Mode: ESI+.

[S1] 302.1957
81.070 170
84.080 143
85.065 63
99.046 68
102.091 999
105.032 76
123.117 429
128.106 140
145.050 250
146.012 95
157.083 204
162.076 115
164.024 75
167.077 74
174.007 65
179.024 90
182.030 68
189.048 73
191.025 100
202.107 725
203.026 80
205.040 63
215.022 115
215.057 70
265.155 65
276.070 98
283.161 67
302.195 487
C15H28NO5+; most likely C15H27NO5 as [M+H]+. No structure assigned. This scan alone may not settle the call. Elutes at 0.6 min.
Peaks: m/z 302.195 C15H28NO5+ (precursor); m/z 202.107 C9H16NO4+; m/z 162.076 C6H12NO4+; m/z 145.050 C6H9O4+; m/z 128.106 C7H14NO+; m/z 123.117 C9H15+; m/z 105.032 C7H5O+; m/z 102.091 C5H12NO+; m/z 99.046 C5H7O2+; m/z 85.065 C5H9O+; m/z 84.080 C5H10N+; m/z 81.070 C6H9+
Ranked candidates for C15H27NO5 [M+H]+: CC1(C)CC(O)CC(C)(C)N1CCOC(=O)CCC(=O)O 42%; other 58%

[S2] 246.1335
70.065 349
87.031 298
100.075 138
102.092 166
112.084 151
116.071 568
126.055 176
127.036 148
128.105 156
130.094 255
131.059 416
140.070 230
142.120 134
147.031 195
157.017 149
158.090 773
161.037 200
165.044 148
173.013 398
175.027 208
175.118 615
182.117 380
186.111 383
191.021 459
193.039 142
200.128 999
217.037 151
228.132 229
Tentative composition C11H20NO5+. Another ion of the same compound would help confirm this. Elutes at 0.4 min.

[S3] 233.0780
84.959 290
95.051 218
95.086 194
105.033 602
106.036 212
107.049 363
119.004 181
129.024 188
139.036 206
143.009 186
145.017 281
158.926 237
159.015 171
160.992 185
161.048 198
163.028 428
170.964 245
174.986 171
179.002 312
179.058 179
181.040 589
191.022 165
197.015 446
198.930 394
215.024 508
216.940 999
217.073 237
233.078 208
Tentative composition C11H14NaO4+. Another ion of the same compound would help confirm this. Some main peaks are unassigned, so the spectrum may be mixed. Elutes at 1.1 min.

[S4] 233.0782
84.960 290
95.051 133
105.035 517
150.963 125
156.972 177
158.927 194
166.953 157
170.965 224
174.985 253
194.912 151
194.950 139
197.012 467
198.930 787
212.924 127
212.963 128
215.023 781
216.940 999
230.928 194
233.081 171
Reads as inorganic or metal-containing ion. This scan alone may not settle the call. Elutes at 0.0 min.

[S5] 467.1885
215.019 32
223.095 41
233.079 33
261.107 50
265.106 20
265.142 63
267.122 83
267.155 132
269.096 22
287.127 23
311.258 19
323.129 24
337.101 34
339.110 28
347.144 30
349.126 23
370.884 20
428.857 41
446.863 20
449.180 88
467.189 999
Mass differences fit H2O to 449.180, C6H12O6 to 287.127. Formula candidates: C22H31N2O7S+ (84% of fragment height). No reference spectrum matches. Elutes at 1.7 min.

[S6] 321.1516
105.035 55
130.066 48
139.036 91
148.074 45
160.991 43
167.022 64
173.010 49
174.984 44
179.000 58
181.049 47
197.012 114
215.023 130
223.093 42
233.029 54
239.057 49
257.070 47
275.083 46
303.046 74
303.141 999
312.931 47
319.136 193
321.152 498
Mass differences fit H2O to 303.141. Formula candidates: C13H25N2O5S+ (68% of fragment height). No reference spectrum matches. Elutes at 1.7 min.

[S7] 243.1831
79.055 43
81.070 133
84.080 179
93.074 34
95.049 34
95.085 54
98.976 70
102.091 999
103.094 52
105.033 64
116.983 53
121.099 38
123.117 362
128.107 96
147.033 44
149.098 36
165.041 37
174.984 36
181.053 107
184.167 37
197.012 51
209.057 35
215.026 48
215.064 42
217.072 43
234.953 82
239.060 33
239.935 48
Low-mass fragments fit 84.080 C5H10N+. Commonly read as 84.080 (lysine or pipecolate immonium), though other structures fit. Formula candidates: C11H23N4O2+ (58% of fragment height). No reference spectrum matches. Elutes at 1.7 min.

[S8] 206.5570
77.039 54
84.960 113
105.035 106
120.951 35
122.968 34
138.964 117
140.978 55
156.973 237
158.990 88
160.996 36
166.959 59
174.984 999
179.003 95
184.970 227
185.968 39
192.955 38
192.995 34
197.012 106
Reads as inorganic or metal-containing ion. Elutes at 0.1 min.

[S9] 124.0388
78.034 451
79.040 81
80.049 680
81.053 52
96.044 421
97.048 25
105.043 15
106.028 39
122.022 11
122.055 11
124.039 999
[M+H]+ of C6H5NO2, probably nicotinic acid, O=C(O)c1cccnc1. Likely class: Pyridines and derivatives. Elutes at 0.3 min.
Peaks: m/z 124.039 C6H6NO2+ (precursor); m/z 106.028 C6H4NO+; m/z 96.044 C5H6NO+; m/z 80.049 C5H6N+; m/z 78.034 C5H4N+
Ranked candidates for C6H5NO2 [M+H]+: nicotinic acid, O=C(O)c1cccnc1 89%; other 11%

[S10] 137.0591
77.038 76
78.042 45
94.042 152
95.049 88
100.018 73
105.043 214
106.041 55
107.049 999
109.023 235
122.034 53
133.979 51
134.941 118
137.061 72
C8H9O2+; most likely C8H8O2 as [M+H]+. No structure assigned. This scan alone may not settle the call. Elutes at 1.9 min.
Peaks: m/z 137.061 C8H9O2+ (precursor); m/z 107.049 C7H7O+; m/z 95.049 C6H7O+; m/z 77.038 C6H5+

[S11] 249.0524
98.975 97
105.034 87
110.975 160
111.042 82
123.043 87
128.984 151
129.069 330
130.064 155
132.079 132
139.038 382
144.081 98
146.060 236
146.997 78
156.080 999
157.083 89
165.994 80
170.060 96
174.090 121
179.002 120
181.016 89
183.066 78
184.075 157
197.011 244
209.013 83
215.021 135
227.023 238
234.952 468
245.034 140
Tentative composition C12H13N2S2+. Some main peaks are unassigned, so the spectrum may be mixed. Elutes at 1.4 min.

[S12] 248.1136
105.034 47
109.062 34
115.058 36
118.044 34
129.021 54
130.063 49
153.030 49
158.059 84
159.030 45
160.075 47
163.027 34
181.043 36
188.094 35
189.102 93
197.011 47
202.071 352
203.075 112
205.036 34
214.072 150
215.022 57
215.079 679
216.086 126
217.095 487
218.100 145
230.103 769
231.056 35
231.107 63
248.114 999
C11H14N5O2+; most likely C11H13N5O2 as [M+H]+. No structure assigned. Elutes at 0.9 min.
Peaks: m/z 248.114 C11H14N5O2+ (precursor); m/z 230.103 C11H12N5O+; m/z 214.072 C10H8N5O+; m/z 202.071 C9H8N5O+; m/z 188.094 C9H10N5+; m/z 105.034 C7H5O+
Ranked candidates for C11H13N5O2 [M+H]+: CC(CO)c1cn2c3nc[nH]c3c(=O)n(C)c2n1 (in silico) 17%; other 83%

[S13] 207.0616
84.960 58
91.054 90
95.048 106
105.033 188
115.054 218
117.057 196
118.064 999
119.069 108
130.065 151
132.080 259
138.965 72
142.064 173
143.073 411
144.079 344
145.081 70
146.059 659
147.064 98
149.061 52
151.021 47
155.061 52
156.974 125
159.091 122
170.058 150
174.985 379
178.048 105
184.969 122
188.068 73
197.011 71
Reads as calcium adduct ion (CaC6H17NO2S+). Elutes at 0.9 min.

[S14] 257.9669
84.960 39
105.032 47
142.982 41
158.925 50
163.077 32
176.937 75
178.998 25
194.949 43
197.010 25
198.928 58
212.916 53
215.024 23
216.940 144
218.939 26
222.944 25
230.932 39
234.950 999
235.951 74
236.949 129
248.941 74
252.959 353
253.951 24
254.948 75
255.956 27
Reads as inorganic or metal-containing ion. Elutes at 0.1 min.

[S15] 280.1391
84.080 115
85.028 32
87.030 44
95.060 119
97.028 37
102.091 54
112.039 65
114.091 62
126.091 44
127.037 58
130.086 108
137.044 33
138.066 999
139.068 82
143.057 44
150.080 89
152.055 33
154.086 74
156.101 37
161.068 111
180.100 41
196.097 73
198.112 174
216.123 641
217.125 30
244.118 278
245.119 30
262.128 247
C11H22NO7+; most likely C11H21NO7 as [M+H]+. No structure assigned. Likely class: Carboxylic acids and derivatives. Elutes at 0.4 min.
Peaks: m/z 262.128 C11H20NO6+; m/z 244.118 C11H18NO5+; m/z 216.123 C10H18NO4+; m/z 198.112 C10H16NO3+; m/z 196.097 C10H14NO3+; m/z 154.086 C8H12NO2+; m/z 130.086 C6H12NO2+; m/z 126.091 C7H12NO+; m/z 114.091 C6H12NO+; m/z 112.039 C5H6NO2+; m/z 102.091 C5H12NO+; m/z 84.080 C5H10N+

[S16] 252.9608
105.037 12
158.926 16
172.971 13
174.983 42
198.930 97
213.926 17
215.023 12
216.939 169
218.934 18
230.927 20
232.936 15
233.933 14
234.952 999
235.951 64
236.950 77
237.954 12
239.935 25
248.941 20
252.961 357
Reads as inorganic or metal-containing ion. Elutes at 0.1 min.

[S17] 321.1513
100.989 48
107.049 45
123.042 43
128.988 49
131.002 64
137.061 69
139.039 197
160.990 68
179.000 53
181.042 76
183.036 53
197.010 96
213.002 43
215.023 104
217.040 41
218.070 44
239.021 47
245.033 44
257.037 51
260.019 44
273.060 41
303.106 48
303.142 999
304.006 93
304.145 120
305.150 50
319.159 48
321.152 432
Mass differences fit H2O to 303.142. Formula candidates: C16H22ClN4O+ (62% of fragment height). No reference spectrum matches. Elutes at 1.3 min.

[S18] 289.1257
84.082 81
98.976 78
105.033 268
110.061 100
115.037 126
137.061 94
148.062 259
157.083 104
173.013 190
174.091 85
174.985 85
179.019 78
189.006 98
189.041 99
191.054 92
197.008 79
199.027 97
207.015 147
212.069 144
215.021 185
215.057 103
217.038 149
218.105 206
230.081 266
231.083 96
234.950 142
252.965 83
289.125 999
Mass differences fit C5H8O4 to 157.083. Low-mass fragments fit 84.082 C5H10N+. Commonly read as 84.082 (lysine or pipecolate immonium), though other structures fit. No confident formula. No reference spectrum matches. Elutes at 0.6 min.

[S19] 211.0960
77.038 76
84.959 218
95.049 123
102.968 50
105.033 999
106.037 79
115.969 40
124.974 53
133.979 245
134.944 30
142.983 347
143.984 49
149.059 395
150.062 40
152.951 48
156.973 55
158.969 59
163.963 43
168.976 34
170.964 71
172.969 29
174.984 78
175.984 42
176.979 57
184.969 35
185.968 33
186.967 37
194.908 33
[M+H]+ of C11H14O4, probably 2-(2-Hydroxyethoxy)ethyl benzoate, O=C(OCCOCCO)c1ccccc1. Elutes at 0.1 min.
Peaks: m/z 149.059 C9H9O2+ (*CCOC(=O)c1ccccc1); m/z 105.033 C7H5O+ benzoyl; m/z 95.049 C6H7O+; m/z 77.038 C6H5+ phenyl
Ranked candidates for C11H14O4 [M+H]+: 2-(2-Hydroxyethoxy)ethyl benzoate, O=C(OCCOCCO)c1ccccc1 72%; other 28%

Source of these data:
Source: Homo sapiens
Instrument: impact
Clinical group: type 1 diabetes
Method: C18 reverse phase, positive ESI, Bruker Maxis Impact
Extract: methanol-water (1:1)
Material: feces
Data set: SEED Grants - - Fecal
